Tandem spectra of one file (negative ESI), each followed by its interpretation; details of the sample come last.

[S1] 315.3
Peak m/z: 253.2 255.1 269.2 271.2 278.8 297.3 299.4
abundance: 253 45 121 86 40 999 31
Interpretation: Best ion formula, uncertain: C18H35O4-. This spectrum alone may not be enough to confirm it. It comes off at 5586 s. Collision energy 35.

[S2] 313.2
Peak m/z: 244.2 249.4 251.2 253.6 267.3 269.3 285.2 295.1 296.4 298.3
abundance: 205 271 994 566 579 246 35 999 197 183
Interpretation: Best ion formula, uncertain: C18H33O4-. This spectrum alone may not be enough to confirm it. It comes off at 5643 s. Collision energy 35.

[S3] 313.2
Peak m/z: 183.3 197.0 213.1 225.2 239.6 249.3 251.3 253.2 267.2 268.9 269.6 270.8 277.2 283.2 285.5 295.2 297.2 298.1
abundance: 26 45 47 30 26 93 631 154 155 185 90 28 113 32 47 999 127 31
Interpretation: Best ion formula, uncertain: C18H33O4-. This spectrum alone may not be enough to confirm it. It comes off at 5560 s. Collision energy 35.

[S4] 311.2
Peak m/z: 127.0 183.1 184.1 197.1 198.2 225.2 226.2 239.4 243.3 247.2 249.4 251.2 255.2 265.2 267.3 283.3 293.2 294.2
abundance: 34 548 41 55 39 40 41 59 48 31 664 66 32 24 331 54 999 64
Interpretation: Best ion formula, uncertain: C18H31O4-. This spectrum alone may not be enough to confirm it. It comes off at 5620 s. Collision energy 35.

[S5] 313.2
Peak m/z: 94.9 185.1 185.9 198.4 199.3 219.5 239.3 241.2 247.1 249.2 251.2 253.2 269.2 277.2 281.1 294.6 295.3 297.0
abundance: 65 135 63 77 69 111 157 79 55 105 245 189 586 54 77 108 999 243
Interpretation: Best ion formula, uncertain: C18H33O4-. This spectrum alone may not be enough to confirm it. It comes off at 5921 s. Collision energy 35.

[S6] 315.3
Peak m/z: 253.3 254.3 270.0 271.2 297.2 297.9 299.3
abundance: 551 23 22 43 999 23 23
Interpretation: Best ion formula, uncertain: C18H35O4-. This spectrum alone may not be enough to confirm it. It comes off at 5758 s. Collision energy 35.

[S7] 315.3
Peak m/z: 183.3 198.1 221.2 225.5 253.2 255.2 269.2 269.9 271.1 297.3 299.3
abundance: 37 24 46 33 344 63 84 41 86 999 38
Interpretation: Best ion formula, uncertain: C18H35O4-. This spectrum alone may not be enough to confirm it. It comes off at 5555 s. Collision energy 35.

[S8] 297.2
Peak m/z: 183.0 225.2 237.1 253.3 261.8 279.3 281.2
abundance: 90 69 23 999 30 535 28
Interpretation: Best ion formula, uncertain: C18H33O3-. This spectrum alone may not be enough to confirm it. It comes off at 5899 s. Collision energy 35.

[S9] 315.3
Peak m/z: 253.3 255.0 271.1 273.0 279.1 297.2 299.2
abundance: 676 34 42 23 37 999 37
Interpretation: Best ion formula, uncertain: C18H35O4-. This spectrum alone may not be enough to confirm it. It comes off at 5820 s. Collision energy 35.

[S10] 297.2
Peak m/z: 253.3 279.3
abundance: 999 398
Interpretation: Best ion formula, uncertain: C18H33O3-. This spectrum alone may not be enough to confirm it. It comes off at 6079 s. Collision energy 35.

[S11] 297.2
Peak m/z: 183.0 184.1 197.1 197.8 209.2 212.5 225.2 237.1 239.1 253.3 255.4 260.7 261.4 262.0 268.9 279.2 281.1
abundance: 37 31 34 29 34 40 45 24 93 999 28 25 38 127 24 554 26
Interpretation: Best ion formula, uncertain: C18H33O3-. This spectrum alone may not be enough to confirm it. It comes off at 5639 s. Collision energy 35.

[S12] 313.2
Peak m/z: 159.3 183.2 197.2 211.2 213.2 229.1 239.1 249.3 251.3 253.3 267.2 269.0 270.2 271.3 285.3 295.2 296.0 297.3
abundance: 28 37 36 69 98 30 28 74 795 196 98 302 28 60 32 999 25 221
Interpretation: Best ion formula, uncertain: C18H33O4-. This spectrum alone may not be enough to confirm it. It comes off at 5588 s. Collision energy 35.

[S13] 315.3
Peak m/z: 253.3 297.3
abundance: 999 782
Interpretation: Best ion formula, uncertain: C18H35O4-. This spectrum alone may not be enough to confirm it. It comes off at 6017 s. Collision energy 35.

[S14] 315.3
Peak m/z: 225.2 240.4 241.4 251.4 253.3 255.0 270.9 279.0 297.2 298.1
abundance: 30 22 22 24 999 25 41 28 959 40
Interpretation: Best ion formula, uncertain: C18H35O4-. This spectrum alone may not be enough to confirm it. It comes off at 5908 s. Collision energy 35.

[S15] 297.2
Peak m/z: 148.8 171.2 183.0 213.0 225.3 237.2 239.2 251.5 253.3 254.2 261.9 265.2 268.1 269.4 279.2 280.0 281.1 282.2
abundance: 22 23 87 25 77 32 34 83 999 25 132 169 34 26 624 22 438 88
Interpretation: Best ion formula, uncertain: C18H33O3-. This spectrum alone may not be enough to confirm it. It comes off at 5729 s. Collision energy 35.

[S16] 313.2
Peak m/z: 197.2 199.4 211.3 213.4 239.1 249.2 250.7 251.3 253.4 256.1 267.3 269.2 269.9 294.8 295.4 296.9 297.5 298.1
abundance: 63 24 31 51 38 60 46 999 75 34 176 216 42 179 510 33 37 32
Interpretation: Best ion formula, uncertain: C18H33O4-. This spectrum alone may not be enough to confirm it. It comes off at 5676 s. Collision energy 35.

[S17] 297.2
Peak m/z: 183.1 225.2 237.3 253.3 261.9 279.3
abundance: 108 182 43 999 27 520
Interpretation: Best ion formula, uncertain: C18H33O3-. This spectrum alone may not be enough to confirm it. It comes off at 6004 s. Collision energy 35.

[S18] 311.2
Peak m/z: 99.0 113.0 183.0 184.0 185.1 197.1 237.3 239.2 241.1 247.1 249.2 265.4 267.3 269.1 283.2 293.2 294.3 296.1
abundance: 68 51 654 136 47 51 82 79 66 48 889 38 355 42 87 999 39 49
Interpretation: Best ion formula, uncertain: C18H31O4-. This spectrum alone may not be enough to confirm it. It comes off at 5643 s. Collision energy 35.

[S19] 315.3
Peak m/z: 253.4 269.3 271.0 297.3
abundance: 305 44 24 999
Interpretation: Best ion formula, uncertain: C18H35O4-. This spectrum alone may not be enough to confirm it. It comes off at 5662 s. Collision energy 35.

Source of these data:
Acquired on: LTQ-FT (Thermo Fisher Scientific)
Sample metadata: a blank or control run
Title: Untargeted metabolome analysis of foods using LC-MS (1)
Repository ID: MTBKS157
